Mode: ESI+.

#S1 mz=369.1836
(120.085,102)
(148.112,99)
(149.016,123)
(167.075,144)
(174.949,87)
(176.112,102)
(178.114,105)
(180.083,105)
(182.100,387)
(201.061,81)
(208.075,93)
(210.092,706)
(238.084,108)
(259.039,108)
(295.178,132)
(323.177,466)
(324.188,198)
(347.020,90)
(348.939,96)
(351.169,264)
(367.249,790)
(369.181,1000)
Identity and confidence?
Ion C21H25N2O4+, likely [M+H]+ of C21H24N2O4; structure open. RT = 6.7 min

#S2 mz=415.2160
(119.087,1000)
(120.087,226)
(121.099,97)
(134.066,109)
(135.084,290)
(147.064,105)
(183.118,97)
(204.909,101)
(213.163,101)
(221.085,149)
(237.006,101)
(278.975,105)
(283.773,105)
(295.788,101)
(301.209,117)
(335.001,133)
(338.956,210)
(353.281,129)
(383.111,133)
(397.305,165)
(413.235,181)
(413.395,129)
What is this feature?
Best ion formula, uncertain: C24H31O6+. A better scan would help confirm this. Much of the strong signal is not assigned to this ion. RT = 6.8 min

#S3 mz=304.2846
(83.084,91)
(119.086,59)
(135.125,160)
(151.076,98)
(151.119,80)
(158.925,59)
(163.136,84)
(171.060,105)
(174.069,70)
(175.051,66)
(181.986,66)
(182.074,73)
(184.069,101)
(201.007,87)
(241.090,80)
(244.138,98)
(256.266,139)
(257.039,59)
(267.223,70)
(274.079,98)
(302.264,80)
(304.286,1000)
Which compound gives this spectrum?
Best ion formula, uncertain: C17H38NO3+. A better scan would help confirm this. RT = 6.8 min

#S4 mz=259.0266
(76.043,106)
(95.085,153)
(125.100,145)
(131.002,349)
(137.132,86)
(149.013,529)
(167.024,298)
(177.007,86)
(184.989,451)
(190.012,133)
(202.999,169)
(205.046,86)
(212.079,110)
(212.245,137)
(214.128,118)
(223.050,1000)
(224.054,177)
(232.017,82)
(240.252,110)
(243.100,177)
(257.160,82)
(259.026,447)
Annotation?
Likely metal adduct ion. RT = 6.9 min

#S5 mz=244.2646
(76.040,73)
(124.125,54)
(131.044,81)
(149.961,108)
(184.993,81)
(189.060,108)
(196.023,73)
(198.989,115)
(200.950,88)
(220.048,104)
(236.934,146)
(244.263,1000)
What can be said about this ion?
Best ion formula, uncertain: C15H34NO+. A better scan would help confirm this. RT = 6.9 min

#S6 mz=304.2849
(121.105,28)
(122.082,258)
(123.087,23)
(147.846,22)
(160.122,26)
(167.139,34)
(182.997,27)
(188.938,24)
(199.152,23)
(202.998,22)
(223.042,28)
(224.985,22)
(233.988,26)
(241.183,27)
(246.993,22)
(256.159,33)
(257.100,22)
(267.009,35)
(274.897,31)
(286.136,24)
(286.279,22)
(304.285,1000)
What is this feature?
Best ion formula, uncertain: C17H38NO3+. RT = 6.9 min.
Peaks:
- 122.082 = C4H12NO3+
- 304.285 = precursor

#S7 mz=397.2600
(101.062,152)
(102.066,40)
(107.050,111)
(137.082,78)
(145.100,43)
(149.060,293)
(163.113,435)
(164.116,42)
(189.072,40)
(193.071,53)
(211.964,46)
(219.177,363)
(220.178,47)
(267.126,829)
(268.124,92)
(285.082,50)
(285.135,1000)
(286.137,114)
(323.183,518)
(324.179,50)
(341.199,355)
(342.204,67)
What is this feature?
Best ion formula, uncertain: C22H37O6+. A better scan would help confirm this. RT = 7.0 min.
Peaks:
- 107.050 = C7H7O+
- 137.082 = C5H13O4+
- 145.100 = C11H13+
- 149.060 = C9H9O2+
- 163.113 = C11H15O+
- 193.071 = C7H13O6+
- 285.135 = C14H21O6+
- 341.199 = C18H29O6+ (loss of C4H8)
Possible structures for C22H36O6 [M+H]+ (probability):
- CC(C)(C)c1cc(CCC(=O)OCC(CO)(CO)CO)cc(C(C)(C)C)c1O: 24%
- none of these: 76%

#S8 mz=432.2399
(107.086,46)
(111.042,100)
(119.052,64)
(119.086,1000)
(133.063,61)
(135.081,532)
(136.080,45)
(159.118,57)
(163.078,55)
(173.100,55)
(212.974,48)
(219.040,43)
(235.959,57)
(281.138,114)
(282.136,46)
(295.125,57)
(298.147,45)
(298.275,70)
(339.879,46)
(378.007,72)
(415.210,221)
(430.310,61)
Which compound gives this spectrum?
Best ion formula, uncertain: C24H34NO6+. RT = 7.0 min.
Peaks:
- 107.086 = C8H11+
- 119.086 = C9H11+
- 135.081 = C9H11O+
- 159.118 = C12H15+
- 281.138 = C15H21O5+
- 282.136 = C14H20NO5+
- 415.210 = C24H31O6+ (loss of NH3)

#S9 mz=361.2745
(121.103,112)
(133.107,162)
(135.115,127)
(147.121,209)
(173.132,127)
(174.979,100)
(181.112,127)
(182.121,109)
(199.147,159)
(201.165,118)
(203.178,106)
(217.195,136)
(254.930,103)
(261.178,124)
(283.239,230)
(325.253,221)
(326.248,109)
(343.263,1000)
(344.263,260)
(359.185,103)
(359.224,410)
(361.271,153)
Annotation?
Composition C23H37O3+; not identified further. RT = 7.0 min

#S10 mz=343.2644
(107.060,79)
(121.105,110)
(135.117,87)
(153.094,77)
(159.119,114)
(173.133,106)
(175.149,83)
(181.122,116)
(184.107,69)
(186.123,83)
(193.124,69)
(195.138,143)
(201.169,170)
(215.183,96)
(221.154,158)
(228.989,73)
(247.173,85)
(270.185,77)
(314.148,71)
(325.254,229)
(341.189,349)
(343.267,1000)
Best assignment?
Best ion formula, uncertain: C23H35O2+. RT = 7.0 min

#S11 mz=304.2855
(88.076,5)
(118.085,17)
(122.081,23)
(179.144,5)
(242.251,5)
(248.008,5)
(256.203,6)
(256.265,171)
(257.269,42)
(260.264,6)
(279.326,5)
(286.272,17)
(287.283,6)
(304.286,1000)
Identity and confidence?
Best ion formula, uncertain: C17H38NO3+. A better scan would help confirm this. RT = 7.1 min.
Peaks:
- 122.081 = C4H12NO3+
- 256.265 = C16H34NO+ (loss of CH4O2)
- 304.286 = precursor

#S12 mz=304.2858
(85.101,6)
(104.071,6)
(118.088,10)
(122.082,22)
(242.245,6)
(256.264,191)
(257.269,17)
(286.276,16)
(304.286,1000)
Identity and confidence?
Tentatively N,N-bis(2-hydroxyethyl)tridecan-1-amine oxide, CCCCCCCCCCCCC[N+]([O-])(CCO)CCO or a related isomer (C17H37NO3, [M+H]+). Class: Organonitrogen compounds. RT = 7.1 min.
Peaks:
- 118.088 = C5H12NO2+
- 122.082 = C4H12NO3+
- 256.264 = C16H34NO+ (loss of CH4O2)
- 286.276 = C17H36NO2+ (loss of H2O)
- 304.286 = precursor
Possible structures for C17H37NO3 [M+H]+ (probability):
- N,N-bis(2-hydroxyethyl)tridecan-1-amine oxide, CCCCCCCCCCCCC[N+]([O-])(CCO)CCO: 40%
- none of these: 60%

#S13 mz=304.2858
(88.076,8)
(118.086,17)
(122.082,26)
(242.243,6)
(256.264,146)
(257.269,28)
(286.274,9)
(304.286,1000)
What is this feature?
Tentatively N,N-bis(2-hydroxyethyl)tridecan-1-amine oxide, CCCCCCCCCCCCC[N+]([O-])(CCO)CCO or a related isomer (C17H37NO3, [M+H]+). Class: Organonitrogen compounds. RT = 7.1 min.
Peaks:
- 88.076 = C4H10NO+
- 118.086 = C5H12NO2+
- 122.082 = C4H12NO3+
- 256.264 = C16H34NO+ (loss of CH4O2)
- 286.274 = C17H36NO2+ (loss of H2O)
- 304.286 = precursor
Possible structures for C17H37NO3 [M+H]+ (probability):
- N,N-bis(2-hydroxyethyl)tridecan-1-amine oxide, CCCCCCCCCCCCC[N+]([O-])(CCO)CCO: 40%
- none of these: 60%

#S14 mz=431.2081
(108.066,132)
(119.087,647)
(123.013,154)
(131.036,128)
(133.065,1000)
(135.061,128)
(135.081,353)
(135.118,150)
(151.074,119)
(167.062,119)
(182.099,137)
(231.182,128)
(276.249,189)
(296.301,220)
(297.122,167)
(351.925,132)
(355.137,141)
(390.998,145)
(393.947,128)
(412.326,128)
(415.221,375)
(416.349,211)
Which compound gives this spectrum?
Best ion formula, uncertain: C24H31O7+. Much of the strong signal is not assigned to this ion. RT = 7.1 min

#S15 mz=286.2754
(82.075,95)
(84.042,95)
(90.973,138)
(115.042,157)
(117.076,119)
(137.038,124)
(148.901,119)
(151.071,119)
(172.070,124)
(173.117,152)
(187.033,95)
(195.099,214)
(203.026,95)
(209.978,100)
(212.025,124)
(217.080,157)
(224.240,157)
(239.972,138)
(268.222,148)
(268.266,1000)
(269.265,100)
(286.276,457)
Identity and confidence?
Best ion formula, uncertain: C17H36NO2+. RT = 7.2 min

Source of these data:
Source: Mus musculus
Acquired on: maXis
Sample: treatment: poly I:C, no Streptococcus; material: liver
Data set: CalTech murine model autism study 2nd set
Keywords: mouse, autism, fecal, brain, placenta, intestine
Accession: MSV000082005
